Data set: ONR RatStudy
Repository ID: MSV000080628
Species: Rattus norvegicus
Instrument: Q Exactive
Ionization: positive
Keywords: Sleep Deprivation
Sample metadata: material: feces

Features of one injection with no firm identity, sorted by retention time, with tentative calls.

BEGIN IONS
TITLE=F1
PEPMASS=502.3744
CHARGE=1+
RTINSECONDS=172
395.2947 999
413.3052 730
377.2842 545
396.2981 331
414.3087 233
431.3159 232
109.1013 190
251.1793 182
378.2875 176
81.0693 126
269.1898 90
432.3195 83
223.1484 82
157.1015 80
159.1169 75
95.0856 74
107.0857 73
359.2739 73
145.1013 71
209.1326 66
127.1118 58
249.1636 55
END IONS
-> Ion C27H52NO7+, likely [M+NH4]+ of C27H48O7; structure open.

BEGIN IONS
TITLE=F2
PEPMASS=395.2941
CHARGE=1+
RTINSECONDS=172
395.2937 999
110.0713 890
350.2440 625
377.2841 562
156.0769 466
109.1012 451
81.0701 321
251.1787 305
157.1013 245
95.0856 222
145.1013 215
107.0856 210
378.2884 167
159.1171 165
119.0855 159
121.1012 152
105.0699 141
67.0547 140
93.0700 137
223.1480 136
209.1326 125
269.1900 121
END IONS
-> Losses from the precursor: H2O to 377.2841. By mass alone: 159.1171 C12H15+, 157.1013 C12H13+, 145.1013 C11H13+, 119.0855 C9H11+, 109.1012 C8H13+, 107.0856 C8H11+, 105.0699 C8H9+, 95.0856 C7H11+, 93.0700 C7H9+, 81.0701 C6H9+, 67.0547 C5H7+.

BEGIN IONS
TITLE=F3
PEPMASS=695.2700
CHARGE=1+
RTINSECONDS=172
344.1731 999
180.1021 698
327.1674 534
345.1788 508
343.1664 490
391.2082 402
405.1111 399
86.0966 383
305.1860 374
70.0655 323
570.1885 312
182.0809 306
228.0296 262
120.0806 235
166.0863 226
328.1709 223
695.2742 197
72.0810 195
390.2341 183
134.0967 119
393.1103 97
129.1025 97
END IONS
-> By mass alone: 134.0967 C9H12N+, 120.0806 C8H10N+, 86.0966 C5H12N+, 72.0810 C4H10N+, 70.0655 C4H8N+. Possible markers: 120.0806 (phenylalanine immonium), 86.0966 (leucine or isoleucine immonium), 70.0655 (proline immonium). Formula candidates: C25H47N2O20+, score 0.10.

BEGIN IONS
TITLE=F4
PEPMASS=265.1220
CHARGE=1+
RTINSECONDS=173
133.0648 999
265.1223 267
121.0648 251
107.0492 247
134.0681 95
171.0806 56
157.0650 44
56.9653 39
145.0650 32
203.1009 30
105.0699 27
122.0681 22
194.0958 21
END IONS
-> Best ion formula, uncertain: C18H17O2+. Estimated probability 0.80.
Peaks: 265.1223 = precursor; 171.0806 = C12H11O+ (loss of C6H6O); 157.0650 = C11H9O+; 133.0648 = C9H9O+; 121.0648 = C8H9O+; 107.0492 = C7H7O+

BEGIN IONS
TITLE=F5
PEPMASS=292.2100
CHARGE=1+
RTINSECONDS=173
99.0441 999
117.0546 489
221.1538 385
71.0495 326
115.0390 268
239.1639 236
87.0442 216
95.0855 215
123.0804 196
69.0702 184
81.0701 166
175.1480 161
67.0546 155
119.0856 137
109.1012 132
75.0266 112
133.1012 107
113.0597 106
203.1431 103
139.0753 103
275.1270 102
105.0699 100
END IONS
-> Tentatively the lipid FA 14:1;O3 (C14H26O5, [M+NH4]+). Estimated probability 0.71.
Peaks: 239.1639 = C14H23O3+ (loss of 2 H2O + NH3); 221.1538 = C14H21O2+ (loss of H9NO3); 203.1431 = C14H19O+ (loss of H11NO4); 175.1480 = C13H19+; 139.0753 = C8H11O2+; 133.1012 = C10H13+; 123.0804 = C8H11O+; 119.0856 = C9H11+; 117.0546 = C5H9O3+; 115.0390 = C5H7O3+; 113.0597 = C6H9O2+; 109.1012 = C8H13+; 105.0699 = C8H9+; 99.0441 = C5H7O2+; 95.0855 = C7H11+; 87.0442 = C4H7O2+; 81.0701 = C6H9+; 71.0495 = C4H7O+; 69.0702 = C5H9+; 67.0546 = C5H7+

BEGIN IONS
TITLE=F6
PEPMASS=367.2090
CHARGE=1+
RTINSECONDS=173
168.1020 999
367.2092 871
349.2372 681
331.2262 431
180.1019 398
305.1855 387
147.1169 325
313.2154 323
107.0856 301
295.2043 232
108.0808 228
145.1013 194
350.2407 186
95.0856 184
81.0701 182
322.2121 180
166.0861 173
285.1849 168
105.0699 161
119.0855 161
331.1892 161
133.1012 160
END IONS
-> Composition C20H31O6+; not identified further. A better scan would help confirm this.

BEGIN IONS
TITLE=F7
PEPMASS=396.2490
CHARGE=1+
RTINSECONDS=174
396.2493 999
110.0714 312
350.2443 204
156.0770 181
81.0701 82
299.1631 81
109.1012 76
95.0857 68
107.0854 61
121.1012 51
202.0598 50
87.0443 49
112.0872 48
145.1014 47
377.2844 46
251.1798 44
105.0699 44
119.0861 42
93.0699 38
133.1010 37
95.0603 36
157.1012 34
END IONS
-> Ion C20H34N3O5+, likely [M+H]+ of C20H33N3O5; structure open. Class: Carboxylic acids and derivatives. Estimated probability 0.90.
Peaks: 396.2493 = precursor; 350.2443 = C19H32N3O3+ (loss of CH2O2); 299.1631 = C19H23O3+ (loss of CH11N3O2); 251.1798 = C19H23+; 202.0598 = C10H8N3O2+; 157.1012 = C12H13+; 156.0770 = C6H10N3O2+; 145.1014 = C11H13+; 133.1010 = C10H13+; 119.0861 = C9H11+; 112.0872 = C5H10N3+; 110.0714 = C5H8N3+; 109.1012 = C8H13+; 107.0854 = C8H11+; 105.0699 = C8H9+; 95.0857 = C7H11+; 95.0603 = C5H7N2+; 93.0699 = C7H9+; 87.0443 = C4H7O2+; 81.0701 = C6H9+
Possible structures for C20H33N3O5 [M+H]+ (probability): 15% O=C(O)CCCCCCCCCCCCC(=O)NC(Cc1cnc[nH]1)C(=O)O (in silico); 3% CCCCCCCCCCOC(=O)CCC(=O)NC(Cc1cnc[nH]1)C(=O)O (in silico); 82% not listed

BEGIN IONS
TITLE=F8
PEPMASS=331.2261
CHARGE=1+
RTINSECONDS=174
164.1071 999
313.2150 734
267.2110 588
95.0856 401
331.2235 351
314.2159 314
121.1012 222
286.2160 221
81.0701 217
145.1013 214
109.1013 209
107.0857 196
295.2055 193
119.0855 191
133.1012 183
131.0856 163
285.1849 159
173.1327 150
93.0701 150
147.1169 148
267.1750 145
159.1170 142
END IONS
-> Ion C21H31O3+, likely [M+H]+ of C21H30O3; structure open. Estimated probability 0.77.
Peaks: 331.2235 = precursor; 313.2150 = C21H29O2+ (loss of H2O); 295.2055 = C21H27O+ (loss of 2 H2O); 285.1849 = C19H25O2+ (loss of C2H6O); 267.2110 = C20H27+ (loss of CH2O2 + H2O); 267.1750 = C19H23O+ (loss of C2H8O2); 173.1327 = C13H17+; 159.1170 = C12H15+; 147.1169 = C11H15+; 145.1013 = C11H13+; 133.1012 = C10H13+; 131.0856 = C10H11+; 119.0855 = C9H11+; 109.1013 = C8H13+; 107.0857 = C8H11+; 95.0856 = C7H11+; 93.0701 = C7H9+; 81.0701 = C6H9+

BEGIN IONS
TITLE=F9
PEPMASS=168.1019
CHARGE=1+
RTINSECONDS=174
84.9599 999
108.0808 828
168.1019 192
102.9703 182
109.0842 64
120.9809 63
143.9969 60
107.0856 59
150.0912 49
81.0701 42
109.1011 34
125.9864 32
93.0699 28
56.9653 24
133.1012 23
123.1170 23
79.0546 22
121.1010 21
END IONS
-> Best ion formula, uncertain: C9H14NO2+. Some main peaks are unassigned, so the spectrum may be mixed.

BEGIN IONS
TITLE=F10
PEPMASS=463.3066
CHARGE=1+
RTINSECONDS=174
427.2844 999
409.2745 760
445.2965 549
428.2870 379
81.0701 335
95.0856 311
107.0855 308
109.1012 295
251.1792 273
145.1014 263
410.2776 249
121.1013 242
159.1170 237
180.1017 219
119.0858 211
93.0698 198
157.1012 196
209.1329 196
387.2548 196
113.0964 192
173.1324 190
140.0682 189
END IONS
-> Losses from the precursor: H2O to 445.2965, 2 H2O to 427.2844. Formula candidates: C28H39N4O2+, score 0.57. If right, neutral C28H38N4O2, [M+H]+. Assuming C28H39N4O2+: peaks explained: 445.2965 C28H37N4O+, 427.2844 C28H35N4+, 387.2548 C25H31N4+, 251.1792 C19H23+, 209.1329 C16H17+, 180.1017 C10H14NO2+, 173.1324 C13H17+, 159.1170 C12H15+, 157.1012 C12H13+, 145.1014 C11H13+, 119.0858 C9H11+, 113.0964 C7H13O+, 109.1012 C8H13+, 107.0855 C8H11+, 95.0856 C7H11+, 93.0698 C7H9+, 81.0701 C6H9+.

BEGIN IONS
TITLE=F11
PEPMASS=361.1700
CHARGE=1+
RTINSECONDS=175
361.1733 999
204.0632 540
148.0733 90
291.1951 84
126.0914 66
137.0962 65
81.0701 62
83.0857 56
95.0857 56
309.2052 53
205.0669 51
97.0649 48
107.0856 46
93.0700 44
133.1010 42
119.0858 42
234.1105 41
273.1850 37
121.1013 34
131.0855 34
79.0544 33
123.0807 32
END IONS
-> By mass alone: 133.1010 C10H13+, 131.0855 C10H11+, 119.0858 C9H11+, 107.0856 C8H11+, 95.0857 C7H11+, 93.0700 C7H9+, 83.0857 C6H11+, 81.0701 C6H9+, 79.0544 C6H7+.

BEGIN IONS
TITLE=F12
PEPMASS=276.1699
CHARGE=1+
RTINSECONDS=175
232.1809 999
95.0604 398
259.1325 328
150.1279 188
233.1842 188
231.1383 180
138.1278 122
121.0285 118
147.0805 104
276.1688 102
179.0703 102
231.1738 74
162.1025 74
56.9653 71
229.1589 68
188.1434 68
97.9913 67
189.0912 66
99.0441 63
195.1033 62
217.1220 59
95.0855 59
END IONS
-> Losses from the precursor: CO2 to 232.1809. By mass alone: 150.1279 C10H16N+, 138.1278 C9H16N+, 95.0855 C7H11+, 95.0604 C5H7N2+. Formula candidates: C15H22N3O2+, score 0.21.

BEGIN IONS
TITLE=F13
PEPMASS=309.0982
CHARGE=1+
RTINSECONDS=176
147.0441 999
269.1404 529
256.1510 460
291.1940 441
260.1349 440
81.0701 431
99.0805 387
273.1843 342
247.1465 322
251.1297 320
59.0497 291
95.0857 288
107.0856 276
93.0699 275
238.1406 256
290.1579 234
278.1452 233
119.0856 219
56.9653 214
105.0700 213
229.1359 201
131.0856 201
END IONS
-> Losses from the precursor: C6H10O5 to 147.0441. By mass alone: 131.0856 C10H11+, 119.0856 C9H11+, 107.0856 C8H11+, 105.0700 C8H9+, 95.0857 C7H11+, 93.0699 C7H9+, 81.0701 C6H9+, 59.0497 C3H7O+.

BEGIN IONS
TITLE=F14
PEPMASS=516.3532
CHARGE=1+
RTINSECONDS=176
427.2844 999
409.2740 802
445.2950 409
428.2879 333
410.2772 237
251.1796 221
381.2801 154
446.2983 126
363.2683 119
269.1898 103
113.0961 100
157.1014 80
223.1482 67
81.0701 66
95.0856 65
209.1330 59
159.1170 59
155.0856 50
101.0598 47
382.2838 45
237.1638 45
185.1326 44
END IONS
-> Ion C27H50NO8+, likely [M+NH4]+ of C27H46O8; structure open. Class: Steroids and steroid derivatives. Estimated probability 0.87.
Peaks: 445.2950 = C27H41O5+ (loss of H9NO3); 427.2844 = C27H39O4+ (loss of H11NO4); 381.2801 = C26H37O2+; 269.1898 = C19H25O+; 251.1796 = C19H23+; 237.1638 = C18H21+; 223.1482 = C17H19+; 209.1330 = C16H17+; 185.1326 = C14H17+; 159.1170 = C12H15+; 157.1014 = C12H13+; 155.0856 = C12H11+; 113.0961 = C7H13O+; 101.0598 = C5H9O2+; 95.0856 = C7H11+; 81.0701 = C6H9+

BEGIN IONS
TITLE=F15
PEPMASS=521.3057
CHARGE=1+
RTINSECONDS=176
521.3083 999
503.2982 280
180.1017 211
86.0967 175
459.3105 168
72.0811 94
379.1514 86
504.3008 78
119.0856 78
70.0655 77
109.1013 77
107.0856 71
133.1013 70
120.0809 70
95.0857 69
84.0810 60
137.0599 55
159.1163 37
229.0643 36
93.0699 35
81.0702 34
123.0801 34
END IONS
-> Losses from the precursor: H2O to 503.2982. Formula candidates: C24H45N2O10+, score 0.77. Assuming C24H45N2O10+: assigned ions: 503.2982 C24H43N2O9+, 229.0643 C17H9O+, 180.1017 C10H14NO2+, 159.1163 C12H15+, 137.0599 C8H9O2+, 133.1013 C10H13+, 123.0801 C8H11O+, 120.0809 C8H10N+, 119.0856 C9H11+, 109.1013 C8H13+, 107.0856 C8H11+, 95.0857 C7H11+, 93.0699 C7H9+, 86.0967 C5H12N+, 84.0810 C5H10N+, 81.0702 C6H9+, 72.0811 C4H10N+, 70.0655 C4H8N+.

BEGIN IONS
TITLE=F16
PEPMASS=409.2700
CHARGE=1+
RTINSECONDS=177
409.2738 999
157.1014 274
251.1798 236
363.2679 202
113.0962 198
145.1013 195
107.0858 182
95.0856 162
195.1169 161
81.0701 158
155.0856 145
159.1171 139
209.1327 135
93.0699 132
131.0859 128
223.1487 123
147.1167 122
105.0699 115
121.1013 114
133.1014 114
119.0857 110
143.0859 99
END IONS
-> By mass alone: 159.1171 C12H15+, 157.1014 C12H13+, 155.0856 C12H11+, 147.1167 C11H15+, 145.1013 C11H13+, 143.0859 C11H11+, 133.1014 C10H13+, 131.0859 C10H11+, 119.0857 C9H11+, 107.0858 C8H11+, 105.0699 C8H9+, 95.0856 C7H11+, 93.0699 C7H9+, 81.0701 C6H9+.

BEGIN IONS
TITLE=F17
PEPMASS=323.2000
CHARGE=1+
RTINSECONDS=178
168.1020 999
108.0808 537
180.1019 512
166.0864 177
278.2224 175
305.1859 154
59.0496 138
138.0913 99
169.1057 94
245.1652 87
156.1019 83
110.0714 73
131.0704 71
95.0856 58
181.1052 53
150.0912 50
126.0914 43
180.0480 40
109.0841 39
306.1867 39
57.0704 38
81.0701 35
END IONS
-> By mass alone: 108.0808 C7H10N+, 95.0856 C7H11+, 59.0496 C3H7O+.

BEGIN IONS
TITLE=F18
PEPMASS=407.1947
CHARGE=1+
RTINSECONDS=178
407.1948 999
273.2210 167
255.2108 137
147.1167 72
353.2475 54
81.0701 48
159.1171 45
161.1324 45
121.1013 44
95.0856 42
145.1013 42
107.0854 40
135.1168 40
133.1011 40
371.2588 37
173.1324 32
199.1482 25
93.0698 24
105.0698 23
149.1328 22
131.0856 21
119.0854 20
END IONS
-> Ion C22H28N2NaO4+, likely [M+Na]+ of C22H28N2O4; structure open. This ion alone may not settle the call. Estimated probability 0.84.
Peaks: 407.1948 = precursor; 255.2108 = C19H27+; 199.1482 = C15H19+; 173.1324 = C13H17+; 161.1324 = C12H17+; 159.1171 = C12H15+; 149.1328 = C11H17+; 147.1167 = C11H15+; 145.1013 = C11H13+; 135.1168 = C10H15+; 133.1011 = C10H13+; 131.0856 = C10H11+; 119.0854 = C9H11+; 107.0854 = C8H11+; 105.0698 = C8H9+; 95.0856 = C7H11+; 93.0698 = C7H9+; 81.0701 = C6H9+

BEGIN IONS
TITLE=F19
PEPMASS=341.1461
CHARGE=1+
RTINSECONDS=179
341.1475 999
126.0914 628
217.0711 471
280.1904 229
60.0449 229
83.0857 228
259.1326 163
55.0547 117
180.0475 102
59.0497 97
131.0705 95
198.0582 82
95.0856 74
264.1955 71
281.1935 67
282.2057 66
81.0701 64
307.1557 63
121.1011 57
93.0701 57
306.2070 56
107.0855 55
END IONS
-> Ion C17H22N2NaO4+, likely [M+Na]+ of C17H22N2O4; structure open. This ion alone may not settle the call. Estimated probability 0.84.
Peaks: 341.1475 = precursor; 259.1326 = C16H19O3+ (loss of CH3N2NaO); 217.0711 = C10H12NNaO3+•; 131.0705 = C6H11O3+; 126.0914 = C7H12NO+; 107.0855 = C8H11+; 95.0856 = C7H11+; 93.0701 = C7H9+; 83.0857 = C6H11+; 81.0701 = C6H9+; 60.0449 = C2H6NO+; 59.0497 = C3H7O+; 55.0547 = C4H7+

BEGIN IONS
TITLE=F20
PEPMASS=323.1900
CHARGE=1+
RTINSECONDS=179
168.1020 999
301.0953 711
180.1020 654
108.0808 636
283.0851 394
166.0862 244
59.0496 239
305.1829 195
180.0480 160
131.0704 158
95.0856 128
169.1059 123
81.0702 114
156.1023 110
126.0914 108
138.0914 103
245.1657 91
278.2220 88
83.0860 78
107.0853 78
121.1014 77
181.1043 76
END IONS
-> By mass alone: 108.0808 C7H10N+, 107.0853 C8H11+, 95.0856 C7H11+, 83.0860 C6H11+, 81.0702 C6H9+, 59.0496 C3H7O+.

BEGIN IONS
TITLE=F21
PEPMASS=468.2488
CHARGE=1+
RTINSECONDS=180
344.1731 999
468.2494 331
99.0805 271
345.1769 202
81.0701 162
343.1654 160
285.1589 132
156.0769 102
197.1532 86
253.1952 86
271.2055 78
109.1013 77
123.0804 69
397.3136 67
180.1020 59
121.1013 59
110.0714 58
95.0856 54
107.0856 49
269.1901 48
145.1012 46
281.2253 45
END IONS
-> Best ion formula, uncertain: C26H34N3O5+. Possibly formed in the source. Estimated probability 0.56.
Peaks: 468.2494 = precursor; 344.1731 = C19H24N2O4+•; 343.1654 = C19H23N2O4+; 285.1589 = C17H21N2O2+; 281.2253 = C21H29+; 271.2055 = C19H27O+; 269.1901 = C19H25O+; 253.1952 = C19H25+; 197.1532 = C12H21O2+; 180.1020 = C10H14NO2+; 156.0769 = C6H10N3O2+; 145.1012 = C11H13+; 123.0804 = C8H11O+; 110.0714 = C5H8N3+; 109.1013 = C8H13+; 107.0856 = C8H11+; 99.0805 = C6H11O+; 95.0856 = C7H11+; 81.0701 = C6H9+

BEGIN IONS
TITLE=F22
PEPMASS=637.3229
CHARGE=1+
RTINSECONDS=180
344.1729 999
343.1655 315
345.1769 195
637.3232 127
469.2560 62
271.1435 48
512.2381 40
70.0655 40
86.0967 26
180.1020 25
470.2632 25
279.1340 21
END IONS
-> Ion C34H45N4O8+, likely [2M+H]+ of C17H22N2O4; structure open. This ion alone may not settle the call. Estimated probability 0.84.
Peaks: 637.3232 = precursor; 512.2381 = C27H34N3O7+; 343.1655 = C19H23N2O4+; 271.1435 = C16H19N2O2+; 70.0655 = C4H8N+
